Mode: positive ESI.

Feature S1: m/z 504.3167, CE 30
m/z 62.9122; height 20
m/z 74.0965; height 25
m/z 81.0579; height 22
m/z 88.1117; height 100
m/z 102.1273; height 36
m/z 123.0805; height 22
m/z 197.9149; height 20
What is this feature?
Low-mass fragments fit 123.0805 C8H11O+, 102.1273 C6H16N+, 88.1117 C5H14N+, 74.0965 C4H12N+. Tentative formulas, best first: C25H46NO9+ (65% of fragment height). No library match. The spectrum may be mixed. Retention 19.0 min.

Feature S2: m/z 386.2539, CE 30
m/z 55.0544; height 14; annotation C4H7+
m/z 88.1118; height 100; annotation C5H14N+
m/z 97.0651; height 18; annotation C6H9O+
m/z 102.1274; height 26; annotation C6H16N+
m/z 109.0653; height 23; annotation C7H9O+
m/z 217.1220; height 18
m/z 298.8064; height 16
What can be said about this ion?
Best ion formula, uncertain: C20H36NO6+. This scan alone may not settle the call. The spectrum may be mixed. Retention 19.0 min.

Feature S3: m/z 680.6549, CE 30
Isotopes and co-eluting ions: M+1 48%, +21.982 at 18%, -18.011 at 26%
m/z 83.0853; height 2
m/z 121.1007; height 2
m/z 238.2527; height 26; annotation C16H32N+
m/z 239.2561; height 14
m/z 250.2527; height 100; annotation C17H32N+
m/z 251.2562; height 55
m/z 268.2631; height 16; annotation C17H34NO+
m/z 269.2668; height 9
m/z 413.4190; height 2
m/z 633.6362; height 7
m/z 645.6369; height 16
m/z 663.6472; height 6
m/z 664.6588; height 4
What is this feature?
Ion C43H86NO4+, likely [M+H]+ of C43H85NO4; structure open. Class: Sphingolipids. Retention 19.0 min.

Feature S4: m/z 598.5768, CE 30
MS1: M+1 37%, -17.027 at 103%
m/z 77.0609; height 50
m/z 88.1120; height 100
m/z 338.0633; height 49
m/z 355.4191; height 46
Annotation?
Best ion formula, uncertain: C37H76NO4+. Retention 19.0 min.

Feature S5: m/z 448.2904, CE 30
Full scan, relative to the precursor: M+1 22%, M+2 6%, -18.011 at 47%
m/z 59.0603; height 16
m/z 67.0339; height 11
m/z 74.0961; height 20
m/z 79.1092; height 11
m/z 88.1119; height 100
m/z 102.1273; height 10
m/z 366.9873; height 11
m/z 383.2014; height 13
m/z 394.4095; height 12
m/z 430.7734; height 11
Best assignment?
Low-mass fragments fit 102.1273 C6H16N+, 88.1119 C5H14N+, 74.0961 C4H12N+, 59.0603 C2H7N2+. Tentative formulas, best first: C22H42NO8+ (42% of fragment height). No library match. Retention 19.0 min.

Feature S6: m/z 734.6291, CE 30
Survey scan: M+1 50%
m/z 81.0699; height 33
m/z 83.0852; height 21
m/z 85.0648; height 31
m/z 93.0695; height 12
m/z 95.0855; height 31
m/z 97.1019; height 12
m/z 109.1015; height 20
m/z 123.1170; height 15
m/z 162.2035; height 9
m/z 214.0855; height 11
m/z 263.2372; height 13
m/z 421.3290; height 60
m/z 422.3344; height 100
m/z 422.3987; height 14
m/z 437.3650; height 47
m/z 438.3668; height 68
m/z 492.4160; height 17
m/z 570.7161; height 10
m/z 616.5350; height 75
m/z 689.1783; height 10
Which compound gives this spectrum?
Ion formula C45H84NO6+; adduct and structure open. Retention 19.0 min.

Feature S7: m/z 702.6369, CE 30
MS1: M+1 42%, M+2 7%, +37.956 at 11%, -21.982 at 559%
m/z 78.0710; height 5
m/z 88.1119; height 1; annotation C5H14N+
m/z 89.0596; height 5
m/z 133.0855; height 5
m/z 702.6368; height 100; annotation C43H85NNaO4+ (precursor)
What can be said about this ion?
Ion formula C43H85NNaO4+; adduct and structure open. Class: Sphingolipids. Another ion of the same compound would help confirm this. Retention 19.0 min.

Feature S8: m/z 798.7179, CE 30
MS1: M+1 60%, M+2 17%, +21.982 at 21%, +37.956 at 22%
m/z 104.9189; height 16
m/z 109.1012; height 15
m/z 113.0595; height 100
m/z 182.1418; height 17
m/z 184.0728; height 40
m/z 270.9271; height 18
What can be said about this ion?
Low-mass fragments fit 113.0595 C6H9O2+, 109.1012 C8H13+. No formula scored well. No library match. Retention 19.0 min.

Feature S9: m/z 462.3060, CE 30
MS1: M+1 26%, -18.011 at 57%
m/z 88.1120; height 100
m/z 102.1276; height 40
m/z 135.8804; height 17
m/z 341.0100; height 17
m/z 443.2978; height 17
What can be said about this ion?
Low-mass fragments fit 102.1276 C6H16N+, 88.1120 C5H14N+. Tentative formulas, best first: C23H44NO8+ (57% of fragment height). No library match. Retention 19.0 min.

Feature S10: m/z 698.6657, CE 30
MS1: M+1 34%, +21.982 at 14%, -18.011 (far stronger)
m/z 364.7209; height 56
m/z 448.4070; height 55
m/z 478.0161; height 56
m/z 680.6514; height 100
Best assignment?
Best ion formula, uncertain: C43H88NO5+. Some main peaks are unassigned, so the spectrum may be mixed. Retention 19.0 min.

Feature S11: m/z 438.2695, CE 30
m/z 68.8983; height 37
m/z 89.0596; height 74; annotation C4H9O2+
m/z 97.0645; height 29; annotation C6H9O+
m/z 108.8634; height 33
m/z 128.0008; height 32
m/z 133.0862; height 100; annotation C6H13O3+
m/z 239.1494; height 65; annotation C10H23O6+
m/z 359.9808; height 38
Best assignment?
Best ion formula, uncertain: C20H40NO9+. This scan alone may not settle the call. The spectrum may be mixed. Retention 19.0 min.

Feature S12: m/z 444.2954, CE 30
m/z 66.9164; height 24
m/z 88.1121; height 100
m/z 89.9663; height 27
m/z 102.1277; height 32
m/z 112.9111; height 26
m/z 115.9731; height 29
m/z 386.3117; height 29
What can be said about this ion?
Low-mass fragments fit 102.1277 C6H16N+, 88.1121 C5H14N+. Tentative formulas, best first: C23H42NO7+ (38% of fragment height). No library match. The spectrum may be mixed. Retention 19.0 min.

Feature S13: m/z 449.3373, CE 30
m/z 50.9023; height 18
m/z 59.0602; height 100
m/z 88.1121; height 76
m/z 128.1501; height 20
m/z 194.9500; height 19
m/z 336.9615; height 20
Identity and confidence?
Tentative formulas, best first: C26H45N2O4+ (52% of fragment height). Under C26H45N2O4+: main product ions: 88.1121 C5H14N+, 59.0602 C2H7N2+. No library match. The spectrum may be mixed. Retention 19.0 min.

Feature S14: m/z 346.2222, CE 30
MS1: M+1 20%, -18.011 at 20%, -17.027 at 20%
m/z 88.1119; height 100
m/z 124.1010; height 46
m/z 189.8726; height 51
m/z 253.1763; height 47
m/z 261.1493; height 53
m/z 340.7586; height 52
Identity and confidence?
Best ion formula, uncertain: C17H32NO6+. This scan alone may not settle the call. Some main peaks are unassigned, so the spectrum may be mixed. Retention 19.0 min.

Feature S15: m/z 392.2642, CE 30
m/z 57.0698; height 10; annotation C4H9+
m/z 71.0852; height 15; annotation C5H11+
m/z 72.0889; height 3
m/z 74.0959; height 3
m/z 88.1118; height 13; annotation C5H14N+
m/z 97.0648; height 3
m/z 149.0230; height 100; annotation C8H5O3+
m/z 150.0262; height 39
m/z 167.0335; height 15; annotation C8H7O4+
m/z 168.0363; height 3
m/z 306.2525; height 3
m/z 335.6525; height 2
Annotation?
Best ion formula, uncertain: C19H38NO7+. Another ion of the same compound would help confirm this. The spectrum may be mixed. Retention 19.0 min.

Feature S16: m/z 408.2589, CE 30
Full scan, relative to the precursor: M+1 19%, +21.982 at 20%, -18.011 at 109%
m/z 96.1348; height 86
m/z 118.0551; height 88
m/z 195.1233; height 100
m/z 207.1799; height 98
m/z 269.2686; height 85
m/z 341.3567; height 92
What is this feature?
Best ion formula, uncertain: C19H38NO8+. This scan alone may not settle the call. Some main peaks are unassigned, so the spectrum may be mixed. Retention 19.0 min.

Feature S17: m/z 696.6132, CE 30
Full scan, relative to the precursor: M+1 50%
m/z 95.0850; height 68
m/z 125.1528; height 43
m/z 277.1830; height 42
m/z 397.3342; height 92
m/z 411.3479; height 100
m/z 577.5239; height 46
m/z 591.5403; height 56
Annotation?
Best ion formula, uncertain: C42H82NO6+. Retention 19.0 min.

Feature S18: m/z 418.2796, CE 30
m/z 74.0963; height 31; annotation C4H12N+
m/z 88.1119; height 100; annotation C5H14N+
m/z 102.1274; height 31; annotation C6H16N+
m/z 278.3315; height 18
m/z 396.4411; height 19
Best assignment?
Best ion formula, uncertain: C21H40NO7+. This scan alone may not settle the call. The spectrum may be mixed. Retention 19.0 min.

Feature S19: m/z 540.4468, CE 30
m/z 88.1120; height 43
m/z 89.0596; height 68
m/z 130.1289; height 17
m/z 133.0850; height 100
m/z 177.1118; height 42
m/z 256.2646; height 27
m/z 327.2011; height 22; annotation C14H31O8+
m/z 506.6158; height 17
m/z 533.0075; height 18
What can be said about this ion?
Best ion formula, uncertain: C28H62NO8+. Class: Organooxygen compounds. The spectrum may be mixed. Retention 19.0 min.

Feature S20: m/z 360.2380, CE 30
m/z 59.0603; height 27
m/z 74.0963; height 33; annotation C4H12N+
m/z 79.9830; height 21
m/z 88.1119; height 100; annotation C5H14N+
Which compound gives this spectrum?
Best ion formula, uncertain: C18H34NO6+. This scan alone may not settle the call. The spectrum may be mixed. Retention 19.0 min.

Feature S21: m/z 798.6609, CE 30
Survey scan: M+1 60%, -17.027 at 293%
m/z 109.1017; height 62; annotation C8H13+
m/z 113.0600; height 100; annotation C6H9O2+
m/z 123.1157; height 59; annotation C9H15+
m/z 173.0809; height 68; annotation C8H13O4+
m/z 257.9438; height 58
m/z 284.1246; height 48; annotation C14H20O6+•
m/z 479.4083; height 96; annotation C30H55O4+
m/z 561.5227; height 45; annotation C37H69O3+
What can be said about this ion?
Best ion formula, uncertain: C50H88NO6+. Retention 19.0 min.

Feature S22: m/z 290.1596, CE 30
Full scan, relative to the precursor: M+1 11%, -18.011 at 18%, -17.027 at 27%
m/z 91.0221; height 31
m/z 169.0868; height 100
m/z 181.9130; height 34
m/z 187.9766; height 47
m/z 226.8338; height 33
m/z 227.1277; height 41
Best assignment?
Best ion formula, uncertain: C13H24NO6+. This scan alone may not settle the call. Retention 19.0 min.

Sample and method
Sample origin: Caenorhabditis elegans
Acquired on: Thermo Orbitrap ID-X Tribrid
This injection: material: whole worms (day 1 adults); genotype: osm-8(dr170) ptr-23(dr180) double mutant; medium: NGM plates with OP50, 51 mM NaCl; time: day 1 adult; method: positive mode lipidomics, C18; sample source: C.Elegans tissue
Dataset: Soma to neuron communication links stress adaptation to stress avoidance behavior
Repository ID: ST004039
